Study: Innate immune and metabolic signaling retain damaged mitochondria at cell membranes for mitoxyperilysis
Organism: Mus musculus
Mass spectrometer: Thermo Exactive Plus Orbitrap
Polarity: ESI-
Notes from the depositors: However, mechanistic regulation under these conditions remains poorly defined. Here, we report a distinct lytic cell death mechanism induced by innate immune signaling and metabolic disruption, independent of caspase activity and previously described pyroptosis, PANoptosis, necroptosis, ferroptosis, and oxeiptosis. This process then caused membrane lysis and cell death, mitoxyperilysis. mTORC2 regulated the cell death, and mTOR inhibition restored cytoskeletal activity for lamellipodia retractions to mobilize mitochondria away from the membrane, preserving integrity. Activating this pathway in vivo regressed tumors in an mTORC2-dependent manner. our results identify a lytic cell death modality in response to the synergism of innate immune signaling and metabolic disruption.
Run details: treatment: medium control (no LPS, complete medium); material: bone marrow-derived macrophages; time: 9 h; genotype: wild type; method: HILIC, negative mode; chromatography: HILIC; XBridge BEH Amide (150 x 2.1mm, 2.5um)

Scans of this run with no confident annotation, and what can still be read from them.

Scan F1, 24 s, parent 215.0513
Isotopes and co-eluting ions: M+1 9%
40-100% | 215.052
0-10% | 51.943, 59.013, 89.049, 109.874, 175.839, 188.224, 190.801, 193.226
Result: Likely inorganic or metal-containing ion. A better scan would help confirm this. Confidence 0.78.

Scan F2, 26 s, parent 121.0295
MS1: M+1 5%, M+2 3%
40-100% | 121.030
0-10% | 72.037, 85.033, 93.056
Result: Composition C7H5O2-; not identified further.

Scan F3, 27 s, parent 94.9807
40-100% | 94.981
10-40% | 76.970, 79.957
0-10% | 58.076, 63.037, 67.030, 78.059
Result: [M-H]- of CH4O3S; best candidate, uncertain: Methanesulfonic acid, CS(=O)(=O)O. Confidence 0.67.
Annotated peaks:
  m/z 76.970 CHO2S- loss of H2O
  m/z 94.981 precursor
Candidates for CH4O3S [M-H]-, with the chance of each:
  Methanesulfonic acid, CS(=O)(=O)O (0.67)
  O=[SH](O)=CO (0.03)
  other (0.30)

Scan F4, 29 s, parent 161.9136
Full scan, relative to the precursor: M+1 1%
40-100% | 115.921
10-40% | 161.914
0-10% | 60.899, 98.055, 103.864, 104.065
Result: Likely inorganic or metal-containing ion. Confidence 0.65.

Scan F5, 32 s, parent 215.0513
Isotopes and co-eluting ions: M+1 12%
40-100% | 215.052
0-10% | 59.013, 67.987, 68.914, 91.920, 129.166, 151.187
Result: Likely inorganic or metal-containing ion. A better scan would help confirm this. Confidence 0.78.

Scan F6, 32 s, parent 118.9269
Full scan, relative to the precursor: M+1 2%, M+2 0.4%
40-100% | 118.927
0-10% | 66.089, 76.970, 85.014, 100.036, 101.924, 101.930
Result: Likely inorganic or metal-containing ion. A better scan would help confirm this. Confidence 0.78.

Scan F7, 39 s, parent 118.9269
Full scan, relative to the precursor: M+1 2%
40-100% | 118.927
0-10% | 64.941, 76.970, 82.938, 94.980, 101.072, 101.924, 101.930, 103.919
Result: Likely inorganic or metal-containing ion. A better scan would help confirm this. Confidence 0.78.

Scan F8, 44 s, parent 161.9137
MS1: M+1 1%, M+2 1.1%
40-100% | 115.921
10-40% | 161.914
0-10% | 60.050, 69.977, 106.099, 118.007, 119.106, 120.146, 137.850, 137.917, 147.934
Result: Likely inorganic or metal-containing ion. Confidence 0.65.

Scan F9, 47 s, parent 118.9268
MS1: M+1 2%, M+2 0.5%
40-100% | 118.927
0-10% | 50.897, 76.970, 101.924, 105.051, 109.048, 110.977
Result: Likely inorganic or metal-containing ion. Confidence 0.65.

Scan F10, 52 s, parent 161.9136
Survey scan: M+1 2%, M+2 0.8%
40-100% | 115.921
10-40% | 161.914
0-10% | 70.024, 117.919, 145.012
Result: Likely inorganic or metal-containing ion. Confidence 0.65.

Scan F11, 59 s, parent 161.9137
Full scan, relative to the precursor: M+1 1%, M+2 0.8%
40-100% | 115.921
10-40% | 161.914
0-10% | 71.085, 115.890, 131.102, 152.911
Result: Likely inorganic or metal-containing ion. Confidence 0.65.

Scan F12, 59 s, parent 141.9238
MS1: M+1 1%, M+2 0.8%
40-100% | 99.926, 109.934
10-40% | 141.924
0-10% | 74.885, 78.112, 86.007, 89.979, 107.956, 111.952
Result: Likely inorganic or metal-containing ion. Confidence 0.65.

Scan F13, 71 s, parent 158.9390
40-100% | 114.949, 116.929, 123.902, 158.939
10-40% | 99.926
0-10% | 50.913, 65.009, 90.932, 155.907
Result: Likely inorganic or metal-containing ion. Confidence 0.80.

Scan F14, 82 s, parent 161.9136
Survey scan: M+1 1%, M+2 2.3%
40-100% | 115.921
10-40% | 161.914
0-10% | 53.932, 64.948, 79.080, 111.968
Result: Likely inorganic or metal-containing ion. Confidence 0.65.

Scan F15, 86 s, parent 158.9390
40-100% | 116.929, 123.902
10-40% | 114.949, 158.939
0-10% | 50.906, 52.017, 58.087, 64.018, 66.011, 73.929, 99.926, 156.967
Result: Likely inorganic or metal-containing ion. Confidence 0.80.

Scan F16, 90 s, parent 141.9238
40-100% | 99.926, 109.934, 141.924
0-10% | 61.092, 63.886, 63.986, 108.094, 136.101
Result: Likely inorganic or metal-containing ion. Confidence 0.65.

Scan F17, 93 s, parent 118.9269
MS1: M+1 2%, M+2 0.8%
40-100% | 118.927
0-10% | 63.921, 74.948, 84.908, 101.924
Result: Likely inorganic or metal-containing ion. Confidence 0.65.

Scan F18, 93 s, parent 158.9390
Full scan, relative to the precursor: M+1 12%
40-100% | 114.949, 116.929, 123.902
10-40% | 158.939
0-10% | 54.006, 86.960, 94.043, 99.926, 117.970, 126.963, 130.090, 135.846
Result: Likely inorganic or metal-containing ion. Confidence 0.80.

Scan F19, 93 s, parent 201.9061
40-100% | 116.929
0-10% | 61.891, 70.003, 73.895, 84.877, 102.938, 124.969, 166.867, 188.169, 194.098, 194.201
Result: Likely inorganic or metal-containing ion. Confidence 0.65.

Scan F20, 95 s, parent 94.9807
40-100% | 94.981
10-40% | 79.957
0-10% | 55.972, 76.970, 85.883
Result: [M-H]- of CH4O3S; best candidate, uncertain: Methanesulfonic acid, CS(=O)(=O)O. Confidence 0.51.
Annotated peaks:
  m/z 76.970 CHO2S- loss of H2O
  m/z 94.981 precursor
Candidates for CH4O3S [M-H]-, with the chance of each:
  Methanesulfonic acid, CS(=O)(=O)O (0.51)
  methanesulfinoperoxoic acid, CS(=O)OO (0.05)
  3-hydroxy-3-methyldioxathiirane, CS1(O)OO1 (0.04)
  other (0.40)

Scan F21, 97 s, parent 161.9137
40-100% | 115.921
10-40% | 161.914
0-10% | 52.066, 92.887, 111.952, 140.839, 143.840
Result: Likely inorganic or metal-containing ion. Confidence 0.65.

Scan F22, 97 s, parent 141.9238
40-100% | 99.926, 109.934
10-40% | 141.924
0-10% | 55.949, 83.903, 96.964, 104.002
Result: Likely inorganic or metal-containing ion. Confidence 0.65.
